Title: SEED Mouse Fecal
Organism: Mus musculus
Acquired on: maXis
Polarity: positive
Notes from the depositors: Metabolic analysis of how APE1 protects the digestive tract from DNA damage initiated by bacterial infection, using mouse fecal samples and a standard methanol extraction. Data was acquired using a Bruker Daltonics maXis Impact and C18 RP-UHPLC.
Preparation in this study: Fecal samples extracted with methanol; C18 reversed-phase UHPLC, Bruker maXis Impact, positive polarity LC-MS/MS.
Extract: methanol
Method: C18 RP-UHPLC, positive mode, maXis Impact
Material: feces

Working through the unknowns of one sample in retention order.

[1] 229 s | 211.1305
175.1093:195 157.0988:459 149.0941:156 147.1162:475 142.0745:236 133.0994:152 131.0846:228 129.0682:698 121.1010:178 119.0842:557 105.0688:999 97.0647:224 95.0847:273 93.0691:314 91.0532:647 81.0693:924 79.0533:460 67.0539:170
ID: Tentatively the lipid FA 12:2;O2 (C12H20O4, [M+H-H2O]+). This scan alone may not settle the call. (p = 0.53).
Assigned peaks: 175.1093 = C12H15O+ loss of 2 H2O | 157.0988 = C12H13+ loss of 3 H2O | 149.0941 = C10H13O+ loss of C2H6O2 | 147.1162 = C11H15+ loss of CH2O2 + H2O | 133.0994 = C10H13+ loss of C2H6O3 | 131.0846 = C10H11+ loss of C2H8O3 | 129.0682 = C10H9+ loss of C2H10O3 | 121.1010 = C9H13+ loss of C3H6O3 | 119.0842 = C9H11+ loss of C3H8O3 | 105.0688 = C8H9+ | 97.0647 = C6H9O+ | 95.0847 = C7H11+ | 93.0691 = C7H9+ | 91.0532 = C7H7+ | 81.0693 = C6H9+ | 79.0533 = C6H7+ | 67.0539 = C5H7+

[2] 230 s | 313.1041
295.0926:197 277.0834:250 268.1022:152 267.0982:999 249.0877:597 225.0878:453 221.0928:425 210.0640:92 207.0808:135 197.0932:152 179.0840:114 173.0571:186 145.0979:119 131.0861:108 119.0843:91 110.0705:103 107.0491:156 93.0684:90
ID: Likely formula C18H16O5 ([M+H]+, ion C18H17O5+). (p = 0.85).
Assigned peaks: 295.0926 = C18H15O4+ loss of H2O | 277.0834 = C18H13O3+ loss of 2 H2O | 267.0982 = C17H15O3+ loss of CH2O2 | 249.0877 = C17H13O2+ loss of CH2O2 + H2O | 225.0878 = C15H13O2+ loss of C3H4O3 | 221.0928 = C16H13O+ loss of C2H4O4 | 207.0808 = C15H11O+ | 197.0932 = C14H13O+ | 179.0840 = C14H11+ | 173.0571 = C11H9O2+ | 131.0861 = C10H11+ | 119.0843 = C9H11+ | 107.0491 = C7H7O+ | 93.0684 = C7H9+

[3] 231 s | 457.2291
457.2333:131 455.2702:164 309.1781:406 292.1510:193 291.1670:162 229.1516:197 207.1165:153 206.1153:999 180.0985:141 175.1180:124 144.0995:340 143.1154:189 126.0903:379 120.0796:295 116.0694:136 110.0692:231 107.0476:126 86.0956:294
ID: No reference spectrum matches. No confident formula. Low-mass fragments fit 116.0694 C5H10NO2+, 86.0956 C5H12N+. Possible markers: 86.0956 (leucine or isoleucine immonium).

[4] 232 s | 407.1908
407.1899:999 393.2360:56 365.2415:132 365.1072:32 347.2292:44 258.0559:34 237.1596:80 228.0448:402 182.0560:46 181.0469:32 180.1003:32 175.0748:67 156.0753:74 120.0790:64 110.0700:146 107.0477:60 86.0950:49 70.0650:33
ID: Best ion formula, uncertain: C22H28N2NaO4+. This ion alone may not settle the call.

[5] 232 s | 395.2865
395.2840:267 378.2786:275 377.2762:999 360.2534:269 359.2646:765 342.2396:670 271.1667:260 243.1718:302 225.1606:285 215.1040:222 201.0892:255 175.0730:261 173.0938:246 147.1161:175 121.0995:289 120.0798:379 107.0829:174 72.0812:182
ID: Likely formula C22H38N2O4 ([M+H]+, ion C22H39N2O4+). (p = 0.81).
Assigned peaks: 395.2840 = precursor | 377.2762 = C22H37N2O3+ loss of H2O | 360.2534 = C22H34NO3+ loss of H2O + NH3 | 359.2646 = C22H35N2O2+ loss of 2 H2O | 342.2396 = C22H32NO2+ loss of 2 H2O + NH3 | 225.1606 = C12H21N2O2+ | 215.1040 = C14H15O2+ | 201.0892 = C13H13O2+ | 175.0730 = C11H11O2+ | 173.0938 = C12H13O+ | 147.1161 = C11H15+ | 121.0995 = C9H13+ | 120.0798 = C8H10N+ | 72.0812 = C4H10N+
Chance of each structure for C22H38N2O4 [M+H]+: CCCCCC(O)C=CC1C(O)CC(=O)C1CC=CCC(=O)NCCCCN (in silico) (0.10) | not listed (0.90)

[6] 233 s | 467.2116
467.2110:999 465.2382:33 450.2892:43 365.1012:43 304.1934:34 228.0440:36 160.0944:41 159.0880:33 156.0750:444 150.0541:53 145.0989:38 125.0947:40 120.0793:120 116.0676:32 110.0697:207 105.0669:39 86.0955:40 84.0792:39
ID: Best ion formula, uncertain: C24H32N2NaO6+. This ion alone may not settle the call. (p = 0.55).
Assigned peaks: 467.2110 = precursor | 365.1012 = C19H18NaO6+ | 160.0944 = C7H14NO3+ | 159.0880 = C8H12N2Na+ | 150.0541 = C8H8NO2+ | 125.0947 = C8H13O+ | 86.0955 = C5H12N+ | 84.0792 = C5H10N+

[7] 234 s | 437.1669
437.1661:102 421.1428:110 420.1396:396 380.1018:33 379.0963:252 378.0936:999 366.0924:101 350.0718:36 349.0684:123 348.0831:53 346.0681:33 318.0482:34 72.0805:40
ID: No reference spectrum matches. Ranked ion formulas (unconfirmed): C19H25N4O8+ (score 0.38, explains 90%); C20H29N4O3S2+ (score 0.20, explains 97%). Losses from the precursor: NH3 to 420.1396, C3H9N to 378.0936.

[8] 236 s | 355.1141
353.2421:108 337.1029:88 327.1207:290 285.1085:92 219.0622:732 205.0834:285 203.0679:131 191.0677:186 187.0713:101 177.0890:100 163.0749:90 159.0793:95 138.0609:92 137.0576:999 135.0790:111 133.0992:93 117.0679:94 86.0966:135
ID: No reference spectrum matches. Ranked ion formulas (unconfirmed): C15H19N2O8+ (score 0.81, explains 86%). If right, neutral C15H18N2O8, [M+H]+. If C15H19N2O8+: main product ions: 337.1029 C15H17N2O7+, 285.1085 C12H17N2O6+, 205.0834 C12H13O3+, 203.0679 C12H11O3+, 191.0677 C11H11O3+, 187.0713 C7H11N2O4+, 177.0890 C11H13O2+, 163.0749 C10H11O2+, 159.0793 C11H11O+, 137.0576 C8H9O2+, 135.0790 C9H11O+, 133.0992 C10H13+, 117.0679 C9H9+, 86.0966 C5H12N+.
